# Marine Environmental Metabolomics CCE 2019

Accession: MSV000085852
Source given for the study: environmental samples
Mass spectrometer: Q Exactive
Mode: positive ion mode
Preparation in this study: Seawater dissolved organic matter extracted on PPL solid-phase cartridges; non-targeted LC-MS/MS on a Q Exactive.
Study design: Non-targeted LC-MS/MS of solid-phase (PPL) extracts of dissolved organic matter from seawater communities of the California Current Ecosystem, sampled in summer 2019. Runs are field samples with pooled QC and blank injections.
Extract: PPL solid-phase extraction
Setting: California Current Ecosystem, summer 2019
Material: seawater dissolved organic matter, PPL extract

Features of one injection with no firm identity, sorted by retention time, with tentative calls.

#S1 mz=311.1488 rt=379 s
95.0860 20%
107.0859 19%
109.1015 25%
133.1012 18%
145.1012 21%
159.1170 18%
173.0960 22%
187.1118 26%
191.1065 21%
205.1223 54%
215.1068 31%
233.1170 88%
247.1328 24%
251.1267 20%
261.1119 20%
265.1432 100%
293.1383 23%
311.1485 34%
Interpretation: Likely formula C16H22O6 ([M+H]+, ion C16H23O6+).
Fragment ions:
  311.1485: precursor
  293.1383: C16H21O5+
  247.1328: C15H19O3+
  233.1170: C14H17O3+
  215.1068: C14H15O2+
  205.1223: C13H17O2+
  191.1065: C12H15O2+
  187.1118: C13H15O+
  173.0960: C12H13O+
  159.1170: C12H15+
  109.1015: C8H13+
  107.0859: C8H11+
  95.0860: C7H11+

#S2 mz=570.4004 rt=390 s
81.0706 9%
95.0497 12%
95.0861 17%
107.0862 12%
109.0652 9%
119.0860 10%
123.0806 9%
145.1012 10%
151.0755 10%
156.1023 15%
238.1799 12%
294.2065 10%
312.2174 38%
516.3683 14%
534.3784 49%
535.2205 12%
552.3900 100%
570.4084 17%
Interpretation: Likely formula C31H55NO8 ([M+H]+, ion C31H56NO8+).
Fragment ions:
  570.4084: precursor
  552.3900: C31H54NO7+
  516.3683: C31H50NO5+
  312.2174: C17H30NO4+
  294.2065: C17H28NO3+
  156.1023: C8H14NO2+
  151.0755: C9H11O2+
  123.0806: C8H11O+
  119.0860: C9H11+
  109.0652: C7H9O+
  107.0862: C8H11+
  95.0861: C7H11+
  95.0497: C6H7O+
  81.0706: C6H9+

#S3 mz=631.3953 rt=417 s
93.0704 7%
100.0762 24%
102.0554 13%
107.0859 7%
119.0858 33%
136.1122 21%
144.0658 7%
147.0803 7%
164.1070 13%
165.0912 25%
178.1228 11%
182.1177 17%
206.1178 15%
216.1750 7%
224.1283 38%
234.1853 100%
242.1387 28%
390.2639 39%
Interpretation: Best ion formula, uncertain: C35H55N2O8+.
Fragment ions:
  390.2639: C23H36NO4+
  242.1387: C12H20NO4+
  234.1853: C15H24NO+
  224.1283: C12H18NO3+
  216.1750: C15H22N+
  206.1178: C12H16NO2+
  182.1177: C10H16NO2+
  178.1228: C11H16NO+
  165.0912: C10H13O2+
  164.1070: C10H14NO+
  147.0803: C10H11O+
  144.0658: C6H10NO3+
  136.1122: C9H14N+
  119.0858: C9H11+
  107.0859: C8H11+
  102.0554: C4H8NO2+
  100.0762: C5H10NO+
  93.0704: C7H9+

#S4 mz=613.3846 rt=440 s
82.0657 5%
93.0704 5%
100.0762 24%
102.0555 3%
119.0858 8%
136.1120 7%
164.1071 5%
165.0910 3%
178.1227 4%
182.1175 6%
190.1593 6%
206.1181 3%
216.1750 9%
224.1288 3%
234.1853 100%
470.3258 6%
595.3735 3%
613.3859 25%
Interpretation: Best ion formula, uncertain: C35H53N2O7+.
Fragment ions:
  613.3859: precursor
  234.1853: C15H24NO+
  216.1750: C15H22N+
  190.1593: C13H20N+
  182.1175: C10H16NO2+
  164.1071: C10H14NO+
  136.1120: C9H14N+
  119.0858: C9H11+
  100.0762: C5H10NO+
  93.0704: C7H9+
  82.0657: C5H8N+

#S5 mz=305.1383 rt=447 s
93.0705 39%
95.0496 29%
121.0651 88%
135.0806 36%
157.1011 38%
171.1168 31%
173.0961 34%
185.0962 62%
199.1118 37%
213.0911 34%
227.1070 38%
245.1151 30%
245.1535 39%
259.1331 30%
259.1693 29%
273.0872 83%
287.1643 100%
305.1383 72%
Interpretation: The ion is C17H21O5+.
Fragment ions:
  305.1383: precursor
  259.1331: C16H19O3+
  227.1070: C15H15O2+
  213.0911: C14H13O2+
  199.1118: C14H15O+
  185.0962: C13H13O+
  173.0961: C12H13O+
  171.1168: C13H15+
  135.0806: C9H11O+
  121.0651: C8H9O+
  95.0496: C6H7O+
  93.0705: C7H9+

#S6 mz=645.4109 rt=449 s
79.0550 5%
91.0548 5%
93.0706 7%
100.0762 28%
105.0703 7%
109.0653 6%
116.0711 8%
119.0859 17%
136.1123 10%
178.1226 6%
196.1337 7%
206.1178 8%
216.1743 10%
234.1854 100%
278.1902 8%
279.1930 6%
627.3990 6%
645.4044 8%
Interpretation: Best ion formula, uncertain: C36H57N2O8+.
Fragment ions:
  279.1930: C12H27N2O5+
  278.1902: C20H24N+
  234.1854: C15H24NO+
  206.1178: C12H16NO2+
  196.1337: C11H18NO2+
  178.1226: C11H16NO+
  136.1123: C9H14N+
  119.0859: C9H11+
  116.0711: C5H10NO2+
  109.0653: C7H9O+
  105.0703: C8H9+
  100.0762: C5H10NO+
  93.0706: C7H9+
  91.0548: C7H7+
  79.0550: C6H7+
Possible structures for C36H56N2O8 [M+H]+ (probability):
  CON=C1C=CC23CC24CCC2(C)C(C(C)C(OC(C)=O)C(=O)C(CNOC)C(C)CO)C(OC(C)=O)CC2(C)C4CCC3C1C (0.38)
  not listed (0.62)

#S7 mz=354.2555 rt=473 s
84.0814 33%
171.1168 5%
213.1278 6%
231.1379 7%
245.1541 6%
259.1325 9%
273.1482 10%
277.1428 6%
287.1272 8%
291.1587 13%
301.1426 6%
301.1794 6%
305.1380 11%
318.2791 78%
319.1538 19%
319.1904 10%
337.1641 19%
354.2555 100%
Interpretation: Precursor loses HCl to 318.2791. By mass alone: 84.0814 C5H10N+. Commonly read as 84.0814 (lysine or pipecolate immonium), though other structures fit.

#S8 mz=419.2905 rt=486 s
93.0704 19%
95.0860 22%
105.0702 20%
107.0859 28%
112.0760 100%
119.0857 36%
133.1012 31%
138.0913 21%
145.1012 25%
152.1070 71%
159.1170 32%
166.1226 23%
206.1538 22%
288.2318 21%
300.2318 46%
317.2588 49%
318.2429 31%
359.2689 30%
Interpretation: Likely formula C24H38N2O4 ([M+H]+, ion C24H39N2O4+).
Fragment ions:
  318.2429: C20H32NO2+
  317.2588: C20H33N2O+
  206.1538: C13H20NO+
  166.1226: C10H16NO+
  159.1170: C12H15+
  152.1070: C9H14NO+
  138.0913: C8H12NO+
  119.0857: C9H11+
  112.0760: C6H10NO+
  107.0859: C8H11+
  105.0702: C8H9+
  95.0860: C7H11+
  93.0704: C7H9+

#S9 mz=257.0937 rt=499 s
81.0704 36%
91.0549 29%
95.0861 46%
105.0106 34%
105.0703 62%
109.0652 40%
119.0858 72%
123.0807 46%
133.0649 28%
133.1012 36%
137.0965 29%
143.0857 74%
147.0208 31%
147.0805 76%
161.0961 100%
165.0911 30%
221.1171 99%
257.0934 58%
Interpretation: Best ion formula, uncertain: C13H18ClO3+.
Fragment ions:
  257.0934: precursor
  221.1171: C13H17O3+
  165.0911: C10H13O2+
  161.0961: C11H13O+
  147.0805: C10H11O+
  147.0208: C6H8ClO2+
  143.0857: C11H11+
  137.0965: C9H13O+
  133.0649: C9H9O+
  123.0807: C8H11O+
  119.0858: C9H11+
  109.0652: C7H9O+
  105.0703: C8H9+
  105.0106: C4H6ClO+
  95.0861: C7H11+
  91.0549: C7H7+
  81.0704: C6H9+

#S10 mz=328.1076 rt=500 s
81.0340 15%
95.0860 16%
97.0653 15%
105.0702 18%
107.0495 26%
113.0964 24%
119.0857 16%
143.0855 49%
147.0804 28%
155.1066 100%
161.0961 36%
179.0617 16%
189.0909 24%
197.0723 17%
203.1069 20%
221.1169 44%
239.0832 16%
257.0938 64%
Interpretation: By mass alone: 143.0855 C11H11+, 119.0857 C9H11+, 113.0964 C7H13O+, 107.0495 C7H7O+, 105.0702 C8H9+, 97.0653 C6H9O+, 95.0860 C7H11+, 81.0340 C5H5O+.

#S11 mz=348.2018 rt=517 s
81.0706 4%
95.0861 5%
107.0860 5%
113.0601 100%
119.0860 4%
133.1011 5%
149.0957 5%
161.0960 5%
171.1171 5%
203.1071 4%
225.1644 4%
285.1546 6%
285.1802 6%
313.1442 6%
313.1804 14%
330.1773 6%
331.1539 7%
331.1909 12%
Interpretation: [M+NH4]+ of C16H26O7; a weak lead is Tetraethylene glycol dimethacrylate, C=C(C)C(=O)OCCOCCOCCOCCOC(=O)C(=C)C or something close to it.
Fragment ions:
  203.1071: C13H15O2+
  171.1171: C13H15+
  161.0960: C11H13O+
  149.0957: C10H13O+
  119.0860: C9H11+
  113.0601: C6H9O2+
  107.0860: C8H11+
  95.0861: C7H11+
  81.0706: C6H9+
Possible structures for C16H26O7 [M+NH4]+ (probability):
  Tetraethylene glycol dimethacrylate, C=C(C)C(=O)OCCOCCOCCOCCOC(=O)C(=C)C (0.34)
  CC=CC(=O)OCCOCCOCCOCCOC(=O)C=CC (0.04)
  not listed (0.62)

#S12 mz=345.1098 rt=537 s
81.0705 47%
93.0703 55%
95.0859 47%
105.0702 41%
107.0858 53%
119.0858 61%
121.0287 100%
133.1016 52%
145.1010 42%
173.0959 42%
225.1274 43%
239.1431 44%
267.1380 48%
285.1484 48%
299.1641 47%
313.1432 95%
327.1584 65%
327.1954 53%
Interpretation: Best ion formula, uncertain: C17H22KO5+.
Fragment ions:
  225.1274: C16H17O+
  173.0959: C12H13O+
  121.0287: C7H5O2+
  119.0858: C9H11+
  107.0858: C8H11+
  105.0702: C8H9+
  95.0859: C7H11+
  93.0703: C7H9+
  81.0705: C6H9+

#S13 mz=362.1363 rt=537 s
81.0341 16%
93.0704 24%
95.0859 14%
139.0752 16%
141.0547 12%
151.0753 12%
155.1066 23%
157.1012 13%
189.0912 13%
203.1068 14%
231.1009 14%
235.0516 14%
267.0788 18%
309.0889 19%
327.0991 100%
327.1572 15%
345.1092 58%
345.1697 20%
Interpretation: By mass alone: 141.0547 C7H9O3+, 95.0859 C7H11+, 93.0704 C7H9+, 81.0341 C5H5O+.

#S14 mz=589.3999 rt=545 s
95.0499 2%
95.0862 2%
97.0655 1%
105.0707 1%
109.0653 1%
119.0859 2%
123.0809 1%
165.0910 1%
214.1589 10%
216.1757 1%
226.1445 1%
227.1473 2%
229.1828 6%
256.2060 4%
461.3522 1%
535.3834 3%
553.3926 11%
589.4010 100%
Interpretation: By mass alone: 123.0809 C8H11O+, 119.0859 C9H11+, 109.0653 C7H9O+, 105.0707 C8H9+, 97.0655 C6H9O+, 95.0862 C7H11+, 95.0499 C6H7O+.

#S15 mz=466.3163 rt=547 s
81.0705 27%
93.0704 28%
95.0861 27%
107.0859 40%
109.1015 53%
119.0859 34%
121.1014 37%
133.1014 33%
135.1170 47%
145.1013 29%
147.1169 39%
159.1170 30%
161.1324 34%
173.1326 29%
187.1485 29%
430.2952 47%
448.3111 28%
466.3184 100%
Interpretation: Likely formula C26H43NO6 ([M+H]+, ion C26H44NO6+).
Fragment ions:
  466.3184: precursor
  430.2952: C26H40NO4+
  187.1485: C14H19+
  173.1326: C13H17+
  161.1324: C12H17+
  159.1170: C12H15+
  147.1169: C11H15+
  135.1170: C10H15+
  119.0859: C9H11+
  109.1015: C8H13+
  107.0859: C8H11+
  95.0861: C7H11+
  93.0704: C7H9+
  81.0705: C6H9+

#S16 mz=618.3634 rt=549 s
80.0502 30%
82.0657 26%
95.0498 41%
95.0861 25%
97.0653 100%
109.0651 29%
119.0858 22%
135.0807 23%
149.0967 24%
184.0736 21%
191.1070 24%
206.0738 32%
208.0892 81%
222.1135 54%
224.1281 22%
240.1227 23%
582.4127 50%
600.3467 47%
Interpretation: Ranked ion formulas (unconfirmed): C34H52NO9+ (84% of fragment height). Assuming C34H52NO9+: peaks explained: 224.1281 C12H18NO3+, 222.1135 C12H16NO3+, 191.1070 C12H15O2+, 149.0967 C10H13O+, 135.0807 C9H11O+, 119.0858 C9H11+, 109.0651 C7H9O+, 97.0653 C6H9O+, 95.0861 C7H11+, 95.0498 C6H7O+.

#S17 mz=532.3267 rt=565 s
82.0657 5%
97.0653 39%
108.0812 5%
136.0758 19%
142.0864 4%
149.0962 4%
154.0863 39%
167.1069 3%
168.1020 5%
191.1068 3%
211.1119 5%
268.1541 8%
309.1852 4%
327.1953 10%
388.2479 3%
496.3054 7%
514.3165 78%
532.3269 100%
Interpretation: Likely formula C30H45NO7 ([M+H]+, ion C30H46NO7+).
Fragment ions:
  532.3269: precursor
  514.3165: C30H44NO6+
  309.1852: C21H25O2+
  211.1119: C15H15O+
  168.1020: C9H14NO2+
  154.0863: C8H12NO2+
  149.0962: C10H13O+
  142.0864: C7H12NO2+
  136.0758: C8H10NO+
  108.0812: C7H10N+
  97.0653: C6H9O+
  82.0657: C5H8N+

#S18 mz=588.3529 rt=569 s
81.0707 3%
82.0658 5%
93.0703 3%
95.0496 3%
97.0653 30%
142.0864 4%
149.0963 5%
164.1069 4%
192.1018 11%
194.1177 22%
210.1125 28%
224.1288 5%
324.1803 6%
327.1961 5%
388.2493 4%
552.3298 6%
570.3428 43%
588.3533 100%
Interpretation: Best ion formula, uncertain: C33H50NO8+.
Fragment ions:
  588.3533: precursor
  570.3428: C33H48NO7+
  388.2493: C23H34NO4+
  327.1961: C21H27O3+
  224.1288: C12H18NO3+
  210.1125: C11H16NO3+
  194.1177: C11H16NO2+
  192.1018: C11H14NO2+
  164.1069: C10H14NO+
  149.0963: C10H13O+
  142.0864: C7H12NO2+
  97.0653: C6H9O+
  95.0496: C6H7O+
  93.0703: C7H9+
  82.0658: C5H8N+
  81.0707: C6H9+

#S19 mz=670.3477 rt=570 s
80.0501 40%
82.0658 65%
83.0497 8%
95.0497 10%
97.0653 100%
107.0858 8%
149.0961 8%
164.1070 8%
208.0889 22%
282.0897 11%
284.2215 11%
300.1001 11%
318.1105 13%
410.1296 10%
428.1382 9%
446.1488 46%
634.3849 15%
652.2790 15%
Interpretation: By mass alone: 149.0961 C10H13O+, 107.0858 C8H11+, 97.0653 C6H9O+, 95.0497 C6H7O+, 83.0497 C5H7O+, 82.0658 C5H8N+, 80.0501 C5H6N+.

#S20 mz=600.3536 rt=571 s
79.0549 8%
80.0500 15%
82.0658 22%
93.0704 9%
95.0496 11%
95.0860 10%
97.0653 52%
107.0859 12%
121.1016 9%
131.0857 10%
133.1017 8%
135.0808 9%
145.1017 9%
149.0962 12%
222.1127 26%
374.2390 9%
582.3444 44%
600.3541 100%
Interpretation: Best ion formula, uncertain: C34H50NO8+.
Fragment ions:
  600.3541: precursor
  582.3444: C34H48NO7+
  222.1127: C12H16NO3+
  149.0962: C10H13O+
  135.0808: C9H11O+
  131.0857: C10H11+
  107.0859: C8H11+
  97.0653: C6H9O+
  95.0860: C7H11+
  95.0496: C6H7O+
  93.0704: C7H9+
  82.0658: C5H8N+
  80.0500: C5H6N+
  79.0549: C6H7+

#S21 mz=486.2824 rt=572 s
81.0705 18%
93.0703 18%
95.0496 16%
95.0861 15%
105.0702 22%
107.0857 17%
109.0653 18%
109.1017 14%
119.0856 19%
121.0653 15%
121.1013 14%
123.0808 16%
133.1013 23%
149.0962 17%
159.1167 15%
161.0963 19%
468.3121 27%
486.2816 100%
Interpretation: The ion is C26H41NNaO6+. This ion alone may not settle the call.
Fragment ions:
  486.2816: precursor
  161.0963: C11H13O+
  159.1167: C12H15+
  149.0962: C10H13O+
  123.0808: C8H11O+
  121.0653: C8H9O+
  119.0856: C9H11+
  109.1017: C8H13+
  109.0653: C7H9O+
  107.0857: C8H11+
  105.0702: C8H9+
  95.0861: C7H11+
  95.0496: C6H7O+
  93.0703: C7H9+
  81.0705: C6H9+

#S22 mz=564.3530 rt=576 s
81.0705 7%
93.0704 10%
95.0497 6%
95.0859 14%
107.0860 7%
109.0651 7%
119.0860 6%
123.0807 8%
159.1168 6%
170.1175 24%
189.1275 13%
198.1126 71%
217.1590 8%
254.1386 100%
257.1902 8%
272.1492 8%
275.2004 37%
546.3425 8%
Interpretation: Best ion formula, uncertain: C31H50NO8+.
Fragment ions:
  546.3425: C31H48NO7+
  272.1492: C13H22NO5+
  257.1902: C18H25O+
  254.1386: C13H20NO4+
  217.1590: C15H21O+
  198.1126: C10H16NO3+
  189.1275: C13H17O+
  170.1175: C9H16NO2+
  159.1168: C12H15+
  123.0807: C8H11O+
  119.0860: C9H11+
  109.0651: C7H9O+
  107.0860: C8H11+
  95.0859: C7H11+
  95.0497: C6H7O+
  93.0704: C7H9+
  81.0705: C6H9+

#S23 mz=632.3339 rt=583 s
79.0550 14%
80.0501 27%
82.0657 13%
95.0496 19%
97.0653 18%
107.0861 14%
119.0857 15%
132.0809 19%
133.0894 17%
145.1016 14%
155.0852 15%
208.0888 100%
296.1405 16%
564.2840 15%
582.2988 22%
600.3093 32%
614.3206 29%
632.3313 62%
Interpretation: Precursor loses CH4O to 600.3093. By mass alone: 132.0809 C9H10N+, 119.0857 C9H11+, 107.0861 C8H11+, 97.0653 C6H9O+, 95.0496 C6H7O+, 82.0657 C5H8N+, 80.0501 C5H6N+, 79.0550 C6H7+. Ranked ion formulas (unconfirmed): C36H46N3O7+ (90% of fragment height).

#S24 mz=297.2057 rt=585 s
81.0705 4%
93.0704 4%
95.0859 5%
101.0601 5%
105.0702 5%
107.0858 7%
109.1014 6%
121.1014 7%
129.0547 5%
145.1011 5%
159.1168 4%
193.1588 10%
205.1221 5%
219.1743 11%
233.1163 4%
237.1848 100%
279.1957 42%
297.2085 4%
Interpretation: Likely formula C17H28O4 ([M+H]+, ion C17H29O4+).
Fragment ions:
  297.2085: precursor
  279.1957: C17H27O3+
  237.1848: C15H25O2+
  219.1743: C15H23O+
  193.1588: C13H21O+
  129.0547: C6H9O3+
  109.1014: C8H13+
  107.0858: C8H11+
  105.0702: C8H9+
  101.0601: C5H9O2+
  95.0859: C7H11+
  81.0705: C6H9+

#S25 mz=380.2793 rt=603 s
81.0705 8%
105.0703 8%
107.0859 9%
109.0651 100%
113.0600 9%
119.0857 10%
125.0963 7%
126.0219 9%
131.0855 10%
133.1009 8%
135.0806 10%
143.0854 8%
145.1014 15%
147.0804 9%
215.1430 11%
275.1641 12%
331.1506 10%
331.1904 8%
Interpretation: Best ion formula, uncertain: C22H38NO4+.
Fragment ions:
  147.0804: C10H11O+
  143.0854: C11H11+
  135.0806: C9H11O+
  131.0855: C10H11+
  125.0963: C8H13O+
  119.0857: C9H11+
  113.0600: C6H9O2+
  109.0651: C7H9O+
  107.0859: C8H11+
  105.0703: C8H9+
  81.0705: C6H9+
